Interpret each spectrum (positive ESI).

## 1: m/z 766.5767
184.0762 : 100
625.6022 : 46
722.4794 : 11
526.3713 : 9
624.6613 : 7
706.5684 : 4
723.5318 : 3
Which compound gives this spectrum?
Tentative composition C44H81NO7P+. This scan alone may not settle the call. Retention time: 19.8 min.
Assigned peaks: 184.0762: C12H10NO+

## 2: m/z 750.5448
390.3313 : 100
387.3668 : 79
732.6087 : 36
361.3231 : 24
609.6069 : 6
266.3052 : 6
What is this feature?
Likely formula C43H76NO7P ([M+H]+, ion C43H77NO7P+). Class: Glycerophospholipids. This scan alone may not settle the call. Retention time: 20.3 min.

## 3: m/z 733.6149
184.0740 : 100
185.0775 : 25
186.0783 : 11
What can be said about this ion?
Ion formula C41H84N2O6P+; adduct and structure open. Class: Sphingolipids. What was isolated is the M+2 isotope of that ion. Retention time: 20.5 min.

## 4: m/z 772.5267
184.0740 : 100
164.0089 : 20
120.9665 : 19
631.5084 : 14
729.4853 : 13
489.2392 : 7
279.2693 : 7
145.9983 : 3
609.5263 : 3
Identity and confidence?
Tentative composition C43H76NNaO7P+. Class: Glycerophospholipids. Retention time: 20.4 min.
Assigned peaks: 164.0089: C2H8NNaO4P+; 279.2693: C19H35O+; 489.2392: C25H39NaO6P+; 729.4853: C41H71NaO7P+ loss of C2H5N

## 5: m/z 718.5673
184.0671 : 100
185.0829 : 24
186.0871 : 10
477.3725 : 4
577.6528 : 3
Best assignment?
Tentative composition C40H79NO7P+. What was isolated is the M+2 isotope of that ion. Retention time: 19.7 min.

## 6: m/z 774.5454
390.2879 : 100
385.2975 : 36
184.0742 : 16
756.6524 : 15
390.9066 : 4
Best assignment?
Tentative composition C45H77NO7P+. This scan alone may not settle the call. Retention time: 19.9 min.

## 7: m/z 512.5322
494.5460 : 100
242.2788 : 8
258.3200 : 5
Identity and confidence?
Likely inorganic or metal-containing ion. Retention time: 19.9 min.

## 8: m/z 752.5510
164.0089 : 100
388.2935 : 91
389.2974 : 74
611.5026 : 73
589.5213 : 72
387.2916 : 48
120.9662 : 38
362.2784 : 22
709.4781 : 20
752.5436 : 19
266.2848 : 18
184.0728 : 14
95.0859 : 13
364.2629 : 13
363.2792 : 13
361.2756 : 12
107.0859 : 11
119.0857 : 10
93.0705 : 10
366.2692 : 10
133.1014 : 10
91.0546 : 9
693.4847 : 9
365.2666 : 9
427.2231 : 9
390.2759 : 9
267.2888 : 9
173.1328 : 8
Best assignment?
By mass alone: 173.1328 C13H17+, 133.1014 C10H13+, 119.0857 C9H11+, 107.0859 C8H11+, 95.0859 C7H11+, 93.0705 C7H9+, 91.0546 C7H7+. Retention time: 20.4 min.

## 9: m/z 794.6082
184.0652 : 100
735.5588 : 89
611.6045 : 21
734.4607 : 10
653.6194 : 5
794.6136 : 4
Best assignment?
Tentatively the lipid PC 38:3 (C46H86NO8P, [M+H-H2O]+). Retention time: 20.2 min.
Assigned peaks: 611.6045: C42H77NO+•; 735.5588: C43H78NO6P+•; 794.6136: precursor

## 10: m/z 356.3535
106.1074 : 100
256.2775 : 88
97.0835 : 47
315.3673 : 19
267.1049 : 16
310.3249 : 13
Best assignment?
Ion formula C22H46NO2+; adduct and structure open. Retention time: 20.2 min.

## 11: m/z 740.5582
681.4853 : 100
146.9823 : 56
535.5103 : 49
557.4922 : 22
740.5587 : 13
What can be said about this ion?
Tentatively the lipid PC O-32:1 (C40H80NO7P, [M+Na]+). Retention time: 20.0 min.
Assigned peaks: 146.9823: C2H5NaO4P+; 535.5103: C35H67O3+; 557.4922: C35H66NaO3+; 681.4853: C37H71NaO7P+ loss of C3H9N; 740.5587: precursor

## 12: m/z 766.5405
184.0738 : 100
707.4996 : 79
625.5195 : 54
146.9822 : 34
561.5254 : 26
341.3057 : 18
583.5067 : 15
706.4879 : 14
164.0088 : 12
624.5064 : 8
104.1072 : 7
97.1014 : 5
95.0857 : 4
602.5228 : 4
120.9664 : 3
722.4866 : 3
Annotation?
Ion formula C43H77NO8P+; adduct and structure open. Retention time: 20.1 min.

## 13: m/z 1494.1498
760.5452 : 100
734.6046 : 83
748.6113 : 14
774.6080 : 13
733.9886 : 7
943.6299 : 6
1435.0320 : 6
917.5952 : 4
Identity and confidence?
Tentative composition C80H164N2NaO16P2+. Another ion of the same compound would help confirm this. Some main peaks are unassigned, so the spectrum may be mixed. Retention time: 20.4 min.

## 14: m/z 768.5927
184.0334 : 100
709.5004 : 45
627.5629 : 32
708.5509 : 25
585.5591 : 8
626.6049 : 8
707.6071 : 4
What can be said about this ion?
Tentative composition C44H83NO7P+. This scan alone may not settle the call. Retention time: 20.1 min.

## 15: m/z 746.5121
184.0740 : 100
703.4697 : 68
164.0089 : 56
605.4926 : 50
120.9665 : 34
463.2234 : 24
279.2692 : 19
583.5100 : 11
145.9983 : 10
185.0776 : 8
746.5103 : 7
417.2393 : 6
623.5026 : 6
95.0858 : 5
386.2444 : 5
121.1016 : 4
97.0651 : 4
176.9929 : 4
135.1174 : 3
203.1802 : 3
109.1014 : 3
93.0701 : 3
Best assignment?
Tentative composition C41H74NNaO7P+. Class: Glycerophospholipids. Retention time: 20.3 min.
Assigned peaks: 95.0858: C7H11+; 145.9983: C2H6NNaO3P+; 164.0089: C2H8NNaO4P+; 279.2692: C19H35O+; 386.2444: C18H38NNaO4P+; 417.2393: C19H39NaO6P+; 463.2234: C23H37NaO6P+; 605.4926: C39H66NaO3+; 703.4697: C39H69NaO7P+ loss of C2H5N; 746.5103: precursor

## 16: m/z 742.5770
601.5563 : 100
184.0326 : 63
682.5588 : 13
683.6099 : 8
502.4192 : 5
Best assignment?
Tentatively the lipid PC O-34:3 (C42H80NO7P, [M+H]+). This scan alone may not settle the call. Retention time: 20.2 min.
Assigned peaks: 601.5563: C40H73O3+

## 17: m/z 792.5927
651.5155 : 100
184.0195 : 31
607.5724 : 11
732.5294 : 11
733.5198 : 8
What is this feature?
Probably PC O-38:6, C46H82NO7P, as [M+H]+. This scan alone may not settle the call. Retention time: 20.1 min.
Assigned peaks: 607.5724: C42H73NO+•; 651.5155: C39H72O5P+; 733.5198: C43H74O7P+ loss of C3H9N

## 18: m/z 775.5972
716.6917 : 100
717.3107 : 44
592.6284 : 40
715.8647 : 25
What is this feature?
Tentative composition C42H84N2O8P+. This scan alone may not settle the call. Some main peaks are unassigned, so the spectrum may be mixed. Retention time: 19.5 min.

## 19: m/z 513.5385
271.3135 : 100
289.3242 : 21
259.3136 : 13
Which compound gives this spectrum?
Likely inorganic or metal-containing ion. This scan alone may not settle the call. Retention time: 19.8 min.

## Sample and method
Organism or sample type: Homo sapiens
Acquired on: LTQ Orbitrap Velos
Preparation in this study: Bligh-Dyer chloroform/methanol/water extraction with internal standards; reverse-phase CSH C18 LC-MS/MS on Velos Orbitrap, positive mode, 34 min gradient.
Strain: HEK293T
Treatment: viral protein NSP10 plasmid
Time: 48 h
Material: cells
Title: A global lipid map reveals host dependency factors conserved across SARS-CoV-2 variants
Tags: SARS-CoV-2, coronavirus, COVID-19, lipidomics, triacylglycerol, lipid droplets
